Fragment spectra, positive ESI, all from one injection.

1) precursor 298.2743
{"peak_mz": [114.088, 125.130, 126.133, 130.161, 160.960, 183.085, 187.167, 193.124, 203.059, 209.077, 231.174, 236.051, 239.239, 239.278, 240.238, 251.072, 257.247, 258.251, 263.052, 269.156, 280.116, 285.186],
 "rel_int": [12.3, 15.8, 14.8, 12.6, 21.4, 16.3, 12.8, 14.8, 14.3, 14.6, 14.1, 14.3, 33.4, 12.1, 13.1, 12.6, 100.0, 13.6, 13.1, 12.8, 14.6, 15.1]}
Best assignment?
The ion is C18H36NO2+. Some main peaks are unassigned, so the spectrum may be mixed. RT = 1.2 min

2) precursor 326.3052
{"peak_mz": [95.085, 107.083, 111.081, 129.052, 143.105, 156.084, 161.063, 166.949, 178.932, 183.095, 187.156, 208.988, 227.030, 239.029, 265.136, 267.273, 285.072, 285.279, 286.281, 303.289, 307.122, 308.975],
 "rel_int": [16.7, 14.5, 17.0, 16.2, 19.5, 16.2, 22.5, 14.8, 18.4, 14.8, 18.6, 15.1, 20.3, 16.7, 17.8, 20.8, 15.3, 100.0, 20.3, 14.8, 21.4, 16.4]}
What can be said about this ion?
The ion is C20H40NO2+. Some main peaks are unassigned, so the spectrum may be mixed. RT = 1.7 min

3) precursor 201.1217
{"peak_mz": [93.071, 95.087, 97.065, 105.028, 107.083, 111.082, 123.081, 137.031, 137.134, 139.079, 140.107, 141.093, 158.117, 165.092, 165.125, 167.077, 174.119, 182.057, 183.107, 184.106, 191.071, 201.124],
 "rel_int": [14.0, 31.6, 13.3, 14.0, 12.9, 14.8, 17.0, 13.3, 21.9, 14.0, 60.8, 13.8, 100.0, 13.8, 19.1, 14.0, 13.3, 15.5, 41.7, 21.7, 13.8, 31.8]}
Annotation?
Unassigned. RT = 2.5 min

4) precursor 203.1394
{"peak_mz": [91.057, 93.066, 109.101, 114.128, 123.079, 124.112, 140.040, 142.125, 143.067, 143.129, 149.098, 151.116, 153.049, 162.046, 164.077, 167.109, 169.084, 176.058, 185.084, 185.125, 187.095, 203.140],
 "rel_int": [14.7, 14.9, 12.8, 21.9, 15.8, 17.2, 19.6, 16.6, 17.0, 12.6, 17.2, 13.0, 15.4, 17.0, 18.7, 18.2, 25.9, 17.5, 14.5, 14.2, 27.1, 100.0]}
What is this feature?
Ion formula probably C9H19N2O3+. A better scan would help confirm this. Some main peaks are unassigned, so the spectrum may be mixed. RT = 2.6 min

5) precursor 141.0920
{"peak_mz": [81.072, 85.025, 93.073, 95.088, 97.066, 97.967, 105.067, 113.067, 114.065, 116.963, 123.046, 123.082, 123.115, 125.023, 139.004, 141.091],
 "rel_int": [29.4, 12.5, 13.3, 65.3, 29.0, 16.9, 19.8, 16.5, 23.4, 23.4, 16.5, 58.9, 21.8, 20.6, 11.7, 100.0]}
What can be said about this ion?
Ion formula probably C8H13O2+. RT = 3.1 min

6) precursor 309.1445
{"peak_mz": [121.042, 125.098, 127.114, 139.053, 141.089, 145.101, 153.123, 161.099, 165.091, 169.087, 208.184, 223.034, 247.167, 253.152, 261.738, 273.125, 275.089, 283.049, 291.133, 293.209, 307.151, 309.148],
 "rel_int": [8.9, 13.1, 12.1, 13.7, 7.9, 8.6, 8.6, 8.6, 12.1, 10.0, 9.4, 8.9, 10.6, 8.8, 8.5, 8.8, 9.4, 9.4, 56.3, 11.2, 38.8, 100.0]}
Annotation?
Neutral losses: H2O to 291.133. Fragments with one fitting formula: 145.101 C11H13+. RT = 3.3 min

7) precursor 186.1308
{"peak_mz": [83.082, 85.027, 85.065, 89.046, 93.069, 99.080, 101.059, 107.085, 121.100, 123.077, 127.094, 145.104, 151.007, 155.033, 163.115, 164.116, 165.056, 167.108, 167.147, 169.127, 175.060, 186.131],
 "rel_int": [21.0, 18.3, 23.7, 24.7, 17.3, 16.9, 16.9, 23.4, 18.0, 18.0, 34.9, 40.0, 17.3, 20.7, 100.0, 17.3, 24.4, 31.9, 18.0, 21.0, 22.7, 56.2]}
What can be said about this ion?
Unassigned. RT = 4.0 min

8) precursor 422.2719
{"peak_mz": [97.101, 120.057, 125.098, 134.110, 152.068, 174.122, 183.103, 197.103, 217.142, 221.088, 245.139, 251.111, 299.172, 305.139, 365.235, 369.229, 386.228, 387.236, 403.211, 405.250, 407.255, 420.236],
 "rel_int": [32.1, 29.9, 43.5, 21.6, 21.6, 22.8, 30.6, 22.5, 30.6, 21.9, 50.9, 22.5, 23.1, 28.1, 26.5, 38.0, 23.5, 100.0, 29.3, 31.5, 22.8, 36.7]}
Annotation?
Neutral losses: H2O + NH3 to 387.236. Fragments with one fitting formula: 97.101 C7H13+. RT = 4.4 min

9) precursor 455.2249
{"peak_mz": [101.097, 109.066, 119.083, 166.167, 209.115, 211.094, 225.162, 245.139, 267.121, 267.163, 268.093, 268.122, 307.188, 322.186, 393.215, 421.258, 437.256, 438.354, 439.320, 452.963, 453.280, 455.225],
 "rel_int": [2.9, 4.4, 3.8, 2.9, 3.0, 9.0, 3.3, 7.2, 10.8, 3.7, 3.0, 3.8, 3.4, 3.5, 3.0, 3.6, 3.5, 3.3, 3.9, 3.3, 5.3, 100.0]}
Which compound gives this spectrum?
The ion is C21H36NaO9+. Another ion of the same compound would help confirm this. RT = 4.5 min

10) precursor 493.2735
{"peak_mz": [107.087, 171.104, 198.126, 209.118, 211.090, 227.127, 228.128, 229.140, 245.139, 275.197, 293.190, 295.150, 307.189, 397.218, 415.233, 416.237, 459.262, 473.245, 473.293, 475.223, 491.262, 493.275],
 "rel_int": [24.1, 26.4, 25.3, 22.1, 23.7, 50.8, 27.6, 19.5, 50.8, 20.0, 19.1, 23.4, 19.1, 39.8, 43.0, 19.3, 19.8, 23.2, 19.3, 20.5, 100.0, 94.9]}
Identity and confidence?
Unknown. RT = 4.6 min

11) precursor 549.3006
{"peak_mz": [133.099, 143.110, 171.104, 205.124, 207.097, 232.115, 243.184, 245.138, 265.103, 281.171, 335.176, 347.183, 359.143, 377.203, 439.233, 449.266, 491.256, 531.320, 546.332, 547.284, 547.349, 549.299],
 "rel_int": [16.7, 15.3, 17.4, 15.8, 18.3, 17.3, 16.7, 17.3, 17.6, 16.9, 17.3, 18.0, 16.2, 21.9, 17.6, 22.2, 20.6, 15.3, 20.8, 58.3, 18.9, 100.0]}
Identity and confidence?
Candidate ion formulas, none certain: C29H45N2O6S+ (score 0.09, explains 76%). RT = 4.7 min

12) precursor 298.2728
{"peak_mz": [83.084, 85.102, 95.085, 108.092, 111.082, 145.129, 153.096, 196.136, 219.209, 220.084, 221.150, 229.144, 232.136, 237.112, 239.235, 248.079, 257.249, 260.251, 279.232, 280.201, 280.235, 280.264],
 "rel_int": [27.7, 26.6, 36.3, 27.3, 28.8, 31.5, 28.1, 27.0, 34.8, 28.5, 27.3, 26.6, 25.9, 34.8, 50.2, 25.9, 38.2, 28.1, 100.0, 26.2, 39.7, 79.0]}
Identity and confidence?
Ion formula probably C18H36NO2+. A better scan would help confirm this. Some main peaks are unassigned, so the spectrum may be mixed. RT = 5.1 min

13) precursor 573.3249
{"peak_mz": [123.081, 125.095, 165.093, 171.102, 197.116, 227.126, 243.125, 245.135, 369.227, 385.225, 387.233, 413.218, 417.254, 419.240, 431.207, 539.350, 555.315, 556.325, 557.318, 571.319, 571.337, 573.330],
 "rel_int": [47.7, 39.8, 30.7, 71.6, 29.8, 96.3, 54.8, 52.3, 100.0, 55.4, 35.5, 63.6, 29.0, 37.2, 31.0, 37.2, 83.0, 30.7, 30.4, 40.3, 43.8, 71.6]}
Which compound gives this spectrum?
Neutral losses: H2O to 555.315. Fragments with one fitting formula: 123.081 C8H11O+. RT = 5.2 min

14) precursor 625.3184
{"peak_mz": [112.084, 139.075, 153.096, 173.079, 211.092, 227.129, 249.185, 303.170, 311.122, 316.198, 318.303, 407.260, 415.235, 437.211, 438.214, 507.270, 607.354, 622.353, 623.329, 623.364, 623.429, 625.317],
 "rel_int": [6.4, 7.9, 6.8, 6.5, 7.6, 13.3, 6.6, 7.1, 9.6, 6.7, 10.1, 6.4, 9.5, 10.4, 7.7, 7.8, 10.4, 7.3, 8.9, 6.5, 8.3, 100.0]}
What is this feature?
Ion formula probably C30H50NaO12+. Another ion of the same compound would help confirm this. RT = 5.5 min

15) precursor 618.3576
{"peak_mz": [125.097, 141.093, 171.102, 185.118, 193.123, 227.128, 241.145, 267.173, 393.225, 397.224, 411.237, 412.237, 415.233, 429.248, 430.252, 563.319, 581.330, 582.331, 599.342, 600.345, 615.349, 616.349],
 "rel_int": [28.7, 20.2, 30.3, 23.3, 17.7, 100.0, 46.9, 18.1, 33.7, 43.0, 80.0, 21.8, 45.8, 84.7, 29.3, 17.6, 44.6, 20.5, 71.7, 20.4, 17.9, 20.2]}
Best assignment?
Ion formula probably C31H53O12+. The selected precursor is its M+1 isotope peak. RT = 5.7 min

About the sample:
Organism: Homo sapiens
Acquired on: maXis
Preparation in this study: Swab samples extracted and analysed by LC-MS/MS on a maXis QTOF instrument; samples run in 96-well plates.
Material: skin of right hand
Data set: Amazon skin and environmental samples
Repository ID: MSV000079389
